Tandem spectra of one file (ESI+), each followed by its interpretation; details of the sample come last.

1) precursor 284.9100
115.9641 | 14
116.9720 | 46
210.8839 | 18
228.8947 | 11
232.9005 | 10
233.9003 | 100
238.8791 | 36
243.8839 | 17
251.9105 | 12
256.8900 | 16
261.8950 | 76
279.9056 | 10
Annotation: Reads as inorganic or metal-containing ion. Confidence 0.80. Retention time: 365 s.

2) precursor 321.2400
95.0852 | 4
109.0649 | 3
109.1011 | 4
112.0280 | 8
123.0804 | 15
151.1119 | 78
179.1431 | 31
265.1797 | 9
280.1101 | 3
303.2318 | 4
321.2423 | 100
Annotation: Tentative composition C18H34NaO3+. This ion alone may not settle the call. Confidence 0.89. Retention time: 380 s.
Annotated peaks: 95.0852 C7H11+ | 109.0649 C7H9O+ | 109.1011 C8H13+ | 123.0804 C8H11O+ loss of C10H23NaO2 | 151.1119 C10H15O+ loss of C8H19NaO2 | 179.1431 C12H19O+ loss of C6H15NaO2 | 321.2423 precursor

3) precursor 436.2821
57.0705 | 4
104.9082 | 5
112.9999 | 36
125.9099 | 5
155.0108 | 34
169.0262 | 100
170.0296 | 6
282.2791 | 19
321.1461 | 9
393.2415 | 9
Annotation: Tentative composition C21H43NO6P+. Confidence 0.63. Retention time: 369 s.
Annotated peaks: 57.0705 C4H9+ | 112.9999 CH6O4P+ | 155.0108 C3H8O5P+ | 169.0262 C4H10O5P+ | 282.2791 C18H36NO+ loss of C3H7O5P | 321.1461 C14H26O6P+ loss of C7H17N | 393.2415 C19H38O6P+ loss of C2H5N

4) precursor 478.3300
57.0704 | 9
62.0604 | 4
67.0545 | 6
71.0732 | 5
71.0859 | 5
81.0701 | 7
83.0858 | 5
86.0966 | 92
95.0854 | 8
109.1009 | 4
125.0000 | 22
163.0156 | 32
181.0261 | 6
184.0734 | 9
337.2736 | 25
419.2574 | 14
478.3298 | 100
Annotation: Likely the lipid LPC 16:0 (C24H50NO7P, [M+H-H2O]+). Confidence 0.80. Retention time: 372 s.
Annotated peaks: 57.0704 C4H9+ | 62.0604 C2H8NO+ | 67.0545 C5H7+ | 71.0859 C5H11+ | 81.0701 C6H9+ | 83.0858 C6H11+ | 86.0966 C5H12N+ | 95.0854 C7H11+ | 109.1009 C8H13+ | 125.0000 C2H6O4P+ | 163.0156 C5H8O4P+ | 181.0261 C5H10O5P+ | 184.0734 C5H15NO4P+ | 337.2736 C21H37O3+ loss of C3H12NO3P | 419.2574 C21H40O6P+ loss of C3H9N | 478.3298 precursor

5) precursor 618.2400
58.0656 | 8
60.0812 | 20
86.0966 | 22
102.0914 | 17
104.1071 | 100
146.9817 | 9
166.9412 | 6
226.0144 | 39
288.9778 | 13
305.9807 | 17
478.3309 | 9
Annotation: Low-mass fragments fit 104.1071 C5H14NO+, 102.0914 C5H12NO+, 86.0966 C5H12N+, 60.0812 C3H10N+, 58.0656 C3H8N+. Commonly read as 104.1071 (choline), though other structures fit. Retention time: 372 s.

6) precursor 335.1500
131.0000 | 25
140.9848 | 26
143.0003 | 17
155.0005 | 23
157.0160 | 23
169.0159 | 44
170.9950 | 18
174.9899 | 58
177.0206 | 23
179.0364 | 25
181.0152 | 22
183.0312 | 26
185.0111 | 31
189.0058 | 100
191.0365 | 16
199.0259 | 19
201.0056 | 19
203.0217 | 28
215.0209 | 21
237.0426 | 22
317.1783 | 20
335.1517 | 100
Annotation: Likely nickel adduct ion: NiC16H27N3O+. Confidence 0.84. Retention time: 377 s.

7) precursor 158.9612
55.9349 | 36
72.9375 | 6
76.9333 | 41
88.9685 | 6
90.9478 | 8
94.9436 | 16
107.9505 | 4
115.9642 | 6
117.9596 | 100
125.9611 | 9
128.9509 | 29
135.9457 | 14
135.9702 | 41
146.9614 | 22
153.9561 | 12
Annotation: Reads as inorganic or metal-containing ion. Confidence 0.80. Retention time: 362 s.

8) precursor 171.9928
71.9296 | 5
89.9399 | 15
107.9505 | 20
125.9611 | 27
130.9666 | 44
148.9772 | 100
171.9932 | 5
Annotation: Reads as inorganic or metal-containing ion. Confidence 0.80. Retention time: 383 s.

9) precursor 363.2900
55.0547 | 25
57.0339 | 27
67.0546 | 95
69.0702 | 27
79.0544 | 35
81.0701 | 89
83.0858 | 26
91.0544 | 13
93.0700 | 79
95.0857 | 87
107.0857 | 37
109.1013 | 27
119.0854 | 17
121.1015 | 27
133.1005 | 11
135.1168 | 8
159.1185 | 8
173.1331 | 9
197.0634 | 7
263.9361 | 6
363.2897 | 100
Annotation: C23H39O3+; most likely C23H40O4 as [M+H-H2O]+. No structure assigned. Confidence 0.75. Retention time: 367 s.
Annotated peaks: 55.0547 C4H7+ | 57.0339 C3H5O+ | 67.0546 C5H7+ | 69.0702 C5H9+ | 79.0544 C6H7+ | 81.0701 C6H9+ | 83.0858 C6H11+ | 91.0544 C7H7+ | 93.0700 C7H9+ | 95.0857 C7H11+ | 107.0857 C8H11+ | 109.1013 C8H13+ | 119.0854 C9H11+ | 121.1015 C9H13+ | 133.1005 C10H13+ | 135.1168 C10H15+ | 173.1331 C13H17+ loss of C10H22O3 | 363.2897 precursor

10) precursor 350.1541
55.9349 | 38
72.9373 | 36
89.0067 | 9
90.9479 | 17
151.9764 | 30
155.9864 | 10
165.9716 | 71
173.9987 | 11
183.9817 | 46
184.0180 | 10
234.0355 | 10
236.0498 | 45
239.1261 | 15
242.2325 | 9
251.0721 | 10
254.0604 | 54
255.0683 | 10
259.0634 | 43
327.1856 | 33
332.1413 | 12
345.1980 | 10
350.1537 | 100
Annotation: Likely iron adduct ion: FeC18H30O3+. Confidence 0.92. Retention time: 378 s.

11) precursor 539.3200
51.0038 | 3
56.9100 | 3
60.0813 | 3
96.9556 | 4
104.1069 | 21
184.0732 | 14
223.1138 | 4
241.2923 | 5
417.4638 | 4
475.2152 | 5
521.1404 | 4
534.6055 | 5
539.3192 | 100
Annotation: Low-mass fragments fit 104.1069 C5H14NO+, 60.0813 C3H10N+. Commonly read as 104.1069 (choline), though other structures fit. Retention time: 381 s.

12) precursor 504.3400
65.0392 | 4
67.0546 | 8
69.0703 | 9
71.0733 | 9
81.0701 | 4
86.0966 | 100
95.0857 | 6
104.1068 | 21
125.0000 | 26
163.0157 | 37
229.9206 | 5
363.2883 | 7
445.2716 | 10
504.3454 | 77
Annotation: A weak lead: LPC O-16:0, C24H52NO6P, [M+Na]+. This scan alone may not settle the call. Confidence 0.63. Retention time: 383 s.
Annotated peaks: 65.0392 C5H5+ | 67.0546 C5H7+ | 69.0703 C5H9+ | 81.0701 C6H9+ | 86.0966 C5H12N+ | 95.0857 C7H11+ | 104.1068 C5H14NO+ | 504.3454 precursor

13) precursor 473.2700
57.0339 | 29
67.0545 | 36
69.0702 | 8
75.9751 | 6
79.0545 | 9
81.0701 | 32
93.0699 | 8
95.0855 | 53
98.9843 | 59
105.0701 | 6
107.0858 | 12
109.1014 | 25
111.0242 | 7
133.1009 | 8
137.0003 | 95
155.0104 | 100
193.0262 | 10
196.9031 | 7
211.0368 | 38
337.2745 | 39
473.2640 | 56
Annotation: Low-mass fragments fit 133.1009 C10H13+, 109.1014 C8H13+, 107.0858 C8H11+, 105.0701 C8H9+, 95.0855 C7H11+, 93.0699 C7H9+, 81.0701 C6H9+, 79.0545 C6H7+, 69.0702 C5H9+, 67.0545 C5H7+, 57.0339 C3H5O+. Retention time: 384 s.

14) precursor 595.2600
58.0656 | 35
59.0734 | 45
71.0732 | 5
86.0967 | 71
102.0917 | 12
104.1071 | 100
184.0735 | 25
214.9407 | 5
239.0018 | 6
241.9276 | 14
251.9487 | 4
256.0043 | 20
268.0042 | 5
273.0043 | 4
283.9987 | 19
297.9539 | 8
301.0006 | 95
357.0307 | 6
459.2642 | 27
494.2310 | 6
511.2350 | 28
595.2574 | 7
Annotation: Low-mass fragments fit 104.1071 C5H14NO+, 102.0917 C5H12NO+, 86.0967 C5H12N+, 58.0656 C3H8N+. Commonly read as 104.1071 (choline), though other structures fit. Retention time: 373 s.

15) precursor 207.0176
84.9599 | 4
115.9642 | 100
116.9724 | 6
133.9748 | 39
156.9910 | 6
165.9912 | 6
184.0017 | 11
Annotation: Reads as inorganic or metal-containing ion. This scan alone may not settle the call. Confidence 0.78. Retention time: 383 s.

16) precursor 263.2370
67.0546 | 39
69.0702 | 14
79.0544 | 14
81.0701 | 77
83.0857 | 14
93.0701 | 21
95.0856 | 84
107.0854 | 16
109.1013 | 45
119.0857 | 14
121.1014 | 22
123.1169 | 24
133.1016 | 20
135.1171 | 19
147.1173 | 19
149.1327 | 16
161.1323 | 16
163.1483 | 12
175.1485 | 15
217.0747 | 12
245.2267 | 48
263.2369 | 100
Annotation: Composition C18H31O+; not identified further. Confidence 1.00. Retention time: 379 s.
Annotated peaks: 67.0546 C5H7+ loss of C13H24O | 69.0702 C5H9+ loss of C13H22O | 79.0544 C6H7+ loss of C12H24O | 81.0701 C6H9+ loss of C12H22O | 83.0857 C6H11+ loss of C12H20O | 93.0701 C7H9+ loss of C11H22O | 95.0856 C7H11+ loss of C11H20O | 107.0854 C8H11+ loss of C10H20O | 109.1013 C8H13+ loss of C10H18O | 119.0857 C9H11+ loss of C9H20O | 121.1014 C9H13+ loss of C9H18O | 123.1169 C9H15+ loss of C9H16O | 133.1016 C10H13+ loss of C8H18O | 135.1171 C10H15+ loss of C8H16O | 147.1173 C11H15+ loss of C7H16O | 149.1327 C11H17+ loss of C7H14O | 161.1323 C12H17+ loss of C6H14O | 163.1483 C12H19+ loss of C6H12O | 175.1485 C13H19+ loss of C5H12O | 245.2267 C18H29+ loss of H2O | 263.2369 precursor

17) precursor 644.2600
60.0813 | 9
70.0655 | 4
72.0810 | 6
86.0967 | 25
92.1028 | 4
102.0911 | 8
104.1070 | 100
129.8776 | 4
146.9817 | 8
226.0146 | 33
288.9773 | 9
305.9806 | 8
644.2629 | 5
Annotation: Low-mass fragments fit 104.1070 C5H14NO+, 86.0967 C5H12N+, 72.0810 C4H10N+, 60.0813 C3H10N+. Commonly read as 104.1070 (choline), 86.0967 (leucine or isoleucine immonium), though other structures fit. Candidate ion formulas, none certain: C31H44NNaO10P+ (81% of fragment height). Retention time: 383 s.

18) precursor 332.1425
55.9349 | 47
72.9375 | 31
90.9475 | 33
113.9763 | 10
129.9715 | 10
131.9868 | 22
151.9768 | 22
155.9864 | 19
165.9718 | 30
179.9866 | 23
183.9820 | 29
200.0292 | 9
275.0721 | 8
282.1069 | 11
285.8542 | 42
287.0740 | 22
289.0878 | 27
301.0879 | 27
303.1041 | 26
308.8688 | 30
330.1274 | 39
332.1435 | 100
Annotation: Likely iron adduct ion: FeC18H28O2+. Confidence 0.89. Retention time: 377 s.

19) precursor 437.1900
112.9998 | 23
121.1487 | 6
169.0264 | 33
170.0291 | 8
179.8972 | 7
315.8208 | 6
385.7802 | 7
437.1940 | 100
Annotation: Candidate ion formulas, none certain: C19H30N2NaO8+ (57% of fragment height). Retention time: 368 s.

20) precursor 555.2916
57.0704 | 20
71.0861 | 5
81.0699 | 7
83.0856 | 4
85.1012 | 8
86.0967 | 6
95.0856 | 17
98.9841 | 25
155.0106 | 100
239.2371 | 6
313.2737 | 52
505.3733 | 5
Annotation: A weak lead: LPI 16:0, C25H49O12P, [M+H-H2O]+. Confidence 0.64. Retention time: 377 s.
Annotated peaks: 57.0704 C4H9+ | 71.0861 C5H11+ | 81.0699 C6H9+ | 83.0856 C6H11+ | 85.1012 C6H13+ | 95.0856 C7H11+ | 98.9841 H4O4P+ | 155.0106 C3H8O5P+ | 239.2371 C16H31O+ | 313.2737 C19H37O3+

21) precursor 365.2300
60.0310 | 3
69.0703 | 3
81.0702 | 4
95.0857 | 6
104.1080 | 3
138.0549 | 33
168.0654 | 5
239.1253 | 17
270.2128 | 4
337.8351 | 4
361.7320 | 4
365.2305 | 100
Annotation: Low-mass fragments fit 138.0549 C7H8NO2+, 95.0857 C7H11+, 81.0702 C6H9+, 69.0703 C5H9+. Retention time: 366 s.

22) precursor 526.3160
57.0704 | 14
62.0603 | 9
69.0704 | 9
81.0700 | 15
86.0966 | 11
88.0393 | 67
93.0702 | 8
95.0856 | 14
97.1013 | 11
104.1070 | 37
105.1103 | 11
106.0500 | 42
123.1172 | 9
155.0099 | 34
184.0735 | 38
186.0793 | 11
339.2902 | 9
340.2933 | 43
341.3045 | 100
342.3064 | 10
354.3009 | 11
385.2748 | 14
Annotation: A weak lead: LPS 18:0, C24H48NO9P, [M+H]+. Confidence 0.61. Retention time: 380 s.
Annotated peaks: 57.0704 C4H9+ | 62.0603 C2H8NO+ | 69.0704 C5H9+ | 81.0700 C6H9+ | 86.0966 C5H12N+ | 88.0393 C3H6NO2+ | 93.0702 C7H9+ | 95.0856 C7H11+ | 97.1013 C7H13+ | 104.1070 C5H14NO+ | 106.0500 C3H8NO3+ | 123.1172 C9H15+ | 155.0099 C3H8O5P+ | 184.0735 C5H15NO4P+ | 339.2902 C21H39O3+ loss of C3H10NO6P | 341.3045 C21H41O3+ loss of C3H8NO6P | 354.3009 C21H40NO3+ loss of C3H9O6P

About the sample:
Species: Mus musculus
MS platform: Q Exactive
Extract: methanol-water (1:1)
Material: ileum
Method: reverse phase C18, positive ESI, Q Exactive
Study: ABX 3D Mouse Plates 1-16
Keywords: 3DMouse
